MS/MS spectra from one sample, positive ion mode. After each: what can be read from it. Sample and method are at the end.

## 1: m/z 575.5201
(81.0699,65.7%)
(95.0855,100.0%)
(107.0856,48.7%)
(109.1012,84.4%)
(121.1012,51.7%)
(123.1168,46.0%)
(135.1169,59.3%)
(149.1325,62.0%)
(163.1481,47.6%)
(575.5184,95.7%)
Best ion formula, uncertain: C41H67O+. Confidence 0.63. Retention 7.2 min.
Peak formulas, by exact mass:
81.0699: C6H9+
95.0855: C7H11+
107.0856: C8H11+
109.1012: C8H13+
149.1325: C11H17+
163.1481: C12H19+
575.5184: C41H67O+ (precursor)

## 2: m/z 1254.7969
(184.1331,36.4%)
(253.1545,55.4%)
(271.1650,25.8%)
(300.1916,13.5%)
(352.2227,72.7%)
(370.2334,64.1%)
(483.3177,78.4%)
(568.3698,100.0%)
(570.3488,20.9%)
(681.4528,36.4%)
No confident match or formula. Retention 7.2 min.

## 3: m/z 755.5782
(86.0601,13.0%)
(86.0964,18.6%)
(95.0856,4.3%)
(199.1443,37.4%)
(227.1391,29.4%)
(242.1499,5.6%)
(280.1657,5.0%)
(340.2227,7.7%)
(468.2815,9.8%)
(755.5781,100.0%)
Low-mass fragments fit 95.0856 C7H11+, 86.0964 C5H12N+, 86.0601 C4H8NO+. Retention 7.2 min.

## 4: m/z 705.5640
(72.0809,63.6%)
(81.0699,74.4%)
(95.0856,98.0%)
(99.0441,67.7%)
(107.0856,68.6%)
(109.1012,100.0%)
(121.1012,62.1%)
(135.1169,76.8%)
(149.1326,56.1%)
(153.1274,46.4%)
Candidate ion formulas, none certain: C38H77N2O9+ 0.25. Low-mass fragments fit 153.1274 C10H17O+, 149.1326 C11H17+, 109.1012 C8H13+, 107.0856 C8H11+, 99.0441 C5H7O2+, 95.0856 C7H11+, 81.0699 C6H9+, 72.0809 C4H10N+. Retention 7.2 min.

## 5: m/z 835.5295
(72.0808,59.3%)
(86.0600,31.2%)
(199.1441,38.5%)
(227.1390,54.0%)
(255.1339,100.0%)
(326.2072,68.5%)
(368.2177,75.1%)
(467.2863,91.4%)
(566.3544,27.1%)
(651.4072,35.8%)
Ion formula C43H80O13P+; adduct and structure open. This scan alone may not settle the call. Retention 7.3 min.

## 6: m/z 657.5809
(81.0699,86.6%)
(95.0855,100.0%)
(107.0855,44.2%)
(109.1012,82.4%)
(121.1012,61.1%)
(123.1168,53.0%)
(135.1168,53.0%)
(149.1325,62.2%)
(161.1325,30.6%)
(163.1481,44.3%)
Candidate ion formulas, none certain: C43H77O4+ 0.78. The first would be C43H76O4 as [M+H]+. If C43H77O4+: assigned ions: 163.1481 C12H19+, 161.1325 C12H17+, 149.1325 C11H17+, 109.1012 C8H13+, 107.0855 C8H11+, 95.0855 C7H11+, 81.0699 C6H9+. Retention 7.3 min.

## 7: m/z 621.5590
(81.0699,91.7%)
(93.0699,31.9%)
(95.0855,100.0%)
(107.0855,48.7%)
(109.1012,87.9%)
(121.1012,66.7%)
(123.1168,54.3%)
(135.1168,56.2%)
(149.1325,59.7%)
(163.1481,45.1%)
Low-mass fragments fit 163.1481 C12H19+, 149.1325 C11H17+, 109.1012 C8H13+, 107.0855 C8H11+, 95.0855 C7H11+, 93.0699 C7H9+, 81.0699 C6H9+. Retention 7.3 min.

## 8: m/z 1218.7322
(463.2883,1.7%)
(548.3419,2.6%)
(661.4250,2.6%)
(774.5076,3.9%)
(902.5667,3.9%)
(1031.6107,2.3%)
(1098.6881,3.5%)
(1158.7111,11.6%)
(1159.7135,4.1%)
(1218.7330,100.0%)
Losses from the precursor: C2H4O2 to 1158.7111. Retention 7.3 min.

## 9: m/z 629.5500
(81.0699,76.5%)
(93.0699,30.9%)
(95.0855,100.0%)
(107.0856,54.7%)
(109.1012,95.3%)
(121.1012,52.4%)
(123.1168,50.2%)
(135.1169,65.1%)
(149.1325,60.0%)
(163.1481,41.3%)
Best ion formula, uncertain: C41H73O4+. Another ion of the same compound would help confirm this. Confidence 0.76. Retention 7.3 min.
Peak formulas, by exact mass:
81.0699: C6H9+
93.0699: C7H9+
95.0855: C7H11+
107.0856: C8H11+
109.1012: C8H13+
149.1325: C11H17+
163.1481: C12H19+

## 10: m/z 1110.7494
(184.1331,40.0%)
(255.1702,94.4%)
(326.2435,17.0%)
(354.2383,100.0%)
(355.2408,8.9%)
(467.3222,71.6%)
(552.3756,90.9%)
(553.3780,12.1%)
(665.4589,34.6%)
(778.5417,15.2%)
Unassigned. Retention 7.3 min.

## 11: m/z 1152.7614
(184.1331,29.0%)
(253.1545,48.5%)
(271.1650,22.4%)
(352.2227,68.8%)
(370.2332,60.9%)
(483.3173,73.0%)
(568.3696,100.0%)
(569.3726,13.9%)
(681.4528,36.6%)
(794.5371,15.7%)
No annotation. Retention 7.3 min.

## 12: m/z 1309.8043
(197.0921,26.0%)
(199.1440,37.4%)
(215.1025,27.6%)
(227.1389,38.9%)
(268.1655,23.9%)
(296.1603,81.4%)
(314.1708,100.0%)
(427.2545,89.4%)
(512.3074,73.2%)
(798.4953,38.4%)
Unknown. Retention 7.3 min.

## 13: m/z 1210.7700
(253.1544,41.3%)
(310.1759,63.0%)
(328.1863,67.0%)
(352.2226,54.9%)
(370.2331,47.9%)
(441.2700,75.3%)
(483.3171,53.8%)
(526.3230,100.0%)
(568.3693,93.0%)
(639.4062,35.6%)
Unassigned. Retention 7.4 min.

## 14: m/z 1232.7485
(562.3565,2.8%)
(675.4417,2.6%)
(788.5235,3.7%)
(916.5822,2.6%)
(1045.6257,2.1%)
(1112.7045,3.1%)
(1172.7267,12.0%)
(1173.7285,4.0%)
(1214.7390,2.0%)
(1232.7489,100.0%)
Losses from the precursor: H2O to 1214.7390, C2H4O2 to 1172.7267. Retention 7.4 min.

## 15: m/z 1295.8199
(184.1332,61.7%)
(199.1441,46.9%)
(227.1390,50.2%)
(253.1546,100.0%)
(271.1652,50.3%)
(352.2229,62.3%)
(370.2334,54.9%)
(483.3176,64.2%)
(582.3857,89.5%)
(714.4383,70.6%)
No annotation. Retention 7.4 min.

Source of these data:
Sample origin: Alternaria
Acquired on: Q Exactive
Extract: ethyl acetate
Material: fungal culture extract
Method: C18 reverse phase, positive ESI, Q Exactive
Time: 3 weeks
Study: Chemical and Genetic Fungal Diversity
